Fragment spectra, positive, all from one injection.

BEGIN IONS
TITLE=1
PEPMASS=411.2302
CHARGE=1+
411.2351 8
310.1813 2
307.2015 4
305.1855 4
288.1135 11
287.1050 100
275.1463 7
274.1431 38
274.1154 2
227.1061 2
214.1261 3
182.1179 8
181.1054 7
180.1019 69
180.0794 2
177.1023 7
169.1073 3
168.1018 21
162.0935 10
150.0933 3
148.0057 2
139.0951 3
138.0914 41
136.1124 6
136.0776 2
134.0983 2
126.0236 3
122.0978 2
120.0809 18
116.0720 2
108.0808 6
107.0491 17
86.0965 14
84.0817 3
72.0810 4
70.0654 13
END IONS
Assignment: C24H31N2O4+; most likely C24H30N2O4 as [M+H]+. No structure assigned. A better scan would help confirm this. Estimated probability 0.76. It comes off at 161 s.
Fragment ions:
307.2015 C17H27N2O3+
305.1855 C17H25N2O3+
287.1050 C15H15N2O4+
274.1431 C16H20NO3+
182.1179 C10H16NO2+
180.1019 C10H14NO2+
177.1023 C10H13N2O+
168.1018 C9H14NO2+
138.0914 C8H12NO+
136.1124 C9H14N+
120.0809 C8H10N+
108.0808 C7H10N+
107.0491 C7H7O+
86.0965 C5H12N+
70.0654 C4H8N+

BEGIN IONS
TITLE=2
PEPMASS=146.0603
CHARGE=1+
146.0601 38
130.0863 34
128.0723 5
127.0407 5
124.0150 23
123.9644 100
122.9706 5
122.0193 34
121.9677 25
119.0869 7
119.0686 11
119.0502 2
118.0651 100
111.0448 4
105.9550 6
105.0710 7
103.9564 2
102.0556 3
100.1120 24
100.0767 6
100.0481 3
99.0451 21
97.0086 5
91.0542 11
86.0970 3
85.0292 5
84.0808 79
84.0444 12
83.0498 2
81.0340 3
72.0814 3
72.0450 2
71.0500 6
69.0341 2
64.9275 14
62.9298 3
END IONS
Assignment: The ion is C9H8NO+. Much of the strong signal is not assigned to this ion. It comes off at 161 s.

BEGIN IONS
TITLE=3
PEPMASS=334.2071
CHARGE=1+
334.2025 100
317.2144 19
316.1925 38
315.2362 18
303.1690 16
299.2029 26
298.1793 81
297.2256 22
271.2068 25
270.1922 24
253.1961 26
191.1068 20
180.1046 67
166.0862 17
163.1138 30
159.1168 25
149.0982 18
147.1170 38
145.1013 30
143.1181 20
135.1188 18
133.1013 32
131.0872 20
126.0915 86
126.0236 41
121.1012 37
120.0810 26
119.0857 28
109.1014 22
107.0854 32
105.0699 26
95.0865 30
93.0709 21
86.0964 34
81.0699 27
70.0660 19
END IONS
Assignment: Mass differences fit CH2O2 + H2O to 270.1922. Small ions: 159.1168 C12H15+, 147.1170 C11H15+, 145.1013 C11H13+, 133.1013 C10H13+, 121.1012 C9H13+, 120.0810 C8H10N+, 119.0857 C9H11+, 109.1014 C8H13+, 107.0854 C8H11+, 105.0699 C8H9+, 95.0865 C7H11+, 93.0709 C7H9+, 86.0964 C5H12N+, 81.0699 C6H9+, 70.0660 C4H8N+. It comes off at 161 s.

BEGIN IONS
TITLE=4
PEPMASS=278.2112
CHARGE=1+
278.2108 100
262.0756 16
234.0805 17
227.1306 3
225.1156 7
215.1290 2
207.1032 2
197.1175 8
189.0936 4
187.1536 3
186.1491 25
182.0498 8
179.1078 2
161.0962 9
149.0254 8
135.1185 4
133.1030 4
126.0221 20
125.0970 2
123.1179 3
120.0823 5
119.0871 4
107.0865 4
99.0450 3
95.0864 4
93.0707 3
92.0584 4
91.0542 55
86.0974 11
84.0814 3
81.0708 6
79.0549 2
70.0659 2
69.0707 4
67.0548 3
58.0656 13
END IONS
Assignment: C17H28NO2+; most likely C17H28NO2 as [M]+. No structure assigned. Estimated probability 0.85. It comes off at 162 s.
Fragment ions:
278.2108 C17H28NO2+ (precursor)
186.1491 C10H20NO2+
179.1078 C11H15O2+
161.0962 C11H13O+
123.1179 C9H15+
107.0865 C8H11+
99.0450 C5H7O2+
95.0864 C7H11+
93.0707 C7H9+
91.0542 C7H7+
86.0974 C5H12N+
84.0814 C5H10N+
81.0708 C6H9+
69.0707 C5H9+
67.0548 C5H7+
58.0656 C3H8N+
Structure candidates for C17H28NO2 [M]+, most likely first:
C[N+](C)(CCCCCCCC(=O)O)Cc1ccccc1 (in silico), p=0.17
other, p=0.83

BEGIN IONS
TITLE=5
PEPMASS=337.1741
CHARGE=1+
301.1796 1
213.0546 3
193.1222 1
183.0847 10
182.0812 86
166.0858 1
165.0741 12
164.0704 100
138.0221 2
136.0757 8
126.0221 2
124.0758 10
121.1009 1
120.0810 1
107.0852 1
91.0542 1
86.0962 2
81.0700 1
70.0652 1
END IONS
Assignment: C17H25N2O5+; most likely C17H24N2O5 as [M+H]+. No structure assigned. A better scan would help confirm this. Estimated probability 0.74. It comes off at 162 s.
Fragment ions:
182.0812 C9H12NO3+
164.0704 C9H10NO2+
136.0757 C8H10NO+
124.0758 C7H10NO+

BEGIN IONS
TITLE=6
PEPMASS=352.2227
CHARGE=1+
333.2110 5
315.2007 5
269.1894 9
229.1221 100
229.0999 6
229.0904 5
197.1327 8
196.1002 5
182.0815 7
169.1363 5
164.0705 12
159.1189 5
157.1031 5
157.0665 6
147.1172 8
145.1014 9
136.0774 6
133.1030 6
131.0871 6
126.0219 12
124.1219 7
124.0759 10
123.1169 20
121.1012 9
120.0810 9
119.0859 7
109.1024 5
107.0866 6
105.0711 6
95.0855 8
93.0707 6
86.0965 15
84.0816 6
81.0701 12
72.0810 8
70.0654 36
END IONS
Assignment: Small ions: 147.1172 C11H15+, 145.1014 C11H13+, 123.1169 C9H15+, 121.1012 C9H13+, 120.0810 C8H10N+, 119.0859 C9H11+, 109.1024 C8H13+, 107.0866 C8H11+, 105.0711 C8H9+, 95.0855 C7H11+, 93.0707 C7H9+, 86.0965 C5H12N+, 84.0816 C5H10N+, 81.0701 C6H9+, 72.0810 C4H10N+, 70.0654 C4H8N+. Tentative formulas, best first: C18H30N3O4+ (93% of fragment height). It comes off at 163 s.

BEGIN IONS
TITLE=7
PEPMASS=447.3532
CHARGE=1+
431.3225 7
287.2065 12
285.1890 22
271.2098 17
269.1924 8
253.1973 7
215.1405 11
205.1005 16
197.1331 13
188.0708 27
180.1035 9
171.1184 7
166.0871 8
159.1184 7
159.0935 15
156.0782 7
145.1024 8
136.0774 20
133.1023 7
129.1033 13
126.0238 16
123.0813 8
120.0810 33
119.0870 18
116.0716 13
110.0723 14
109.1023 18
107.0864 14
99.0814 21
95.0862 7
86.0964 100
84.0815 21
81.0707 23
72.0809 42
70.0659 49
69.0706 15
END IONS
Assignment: Small ions: 145.1024 C11H13+, 133.1023 C10H13+, 129.1033 C6H13N2O+, 123.0813 C8H11O+, 120.0810 C8H10N+, 116.0716 C5H10NO2+, 109.1023 C8H13+, 107.0864 C8H11+, 99.0814 C6H11O+, 95.0862 C7H11+, 86.0964 C5H12N+, 84.0815 C5H10N+, 81.0707 C6H9+, 72.0809 C4H10N+, 70.0659 C4H8N+, 69.0706 C5H9+. It comes off at 163 s.

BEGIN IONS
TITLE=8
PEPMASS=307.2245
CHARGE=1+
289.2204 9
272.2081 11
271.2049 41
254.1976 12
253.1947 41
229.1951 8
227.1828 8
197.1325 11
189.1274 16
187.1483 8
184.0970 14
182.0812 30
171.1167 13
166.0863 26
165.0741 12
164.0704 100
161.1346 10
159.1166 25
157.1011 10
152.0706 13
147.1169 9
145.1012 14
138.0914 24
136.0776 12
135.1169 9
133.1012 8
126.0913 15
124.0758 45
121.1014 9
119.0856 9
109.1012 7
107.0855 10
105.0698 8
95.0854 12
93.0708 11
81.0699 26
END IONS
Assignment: Ion formula probably C19H31O3+. A better scan would help confirm this. Much of the strong signal is not assigned to this ion. It comes off at 163 s.

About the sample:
Source: Mus musculus
Mass spectrometer: Q-Exactive
Preparation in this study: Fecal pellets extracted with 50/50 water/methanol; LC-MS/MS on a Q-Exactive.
Time: collection 6
Setting: On counter
Material: feces
Extract: 50/50 water/methanol
Genotype: LDLR knockout
Latitude and longitude as deposited: 32.84 N, 117.26 W
Dose: 8 weeks
Cage: 4
Treatment: room air control
Medium: high-fat diet
Data set: Mouse Fecal Metabolites
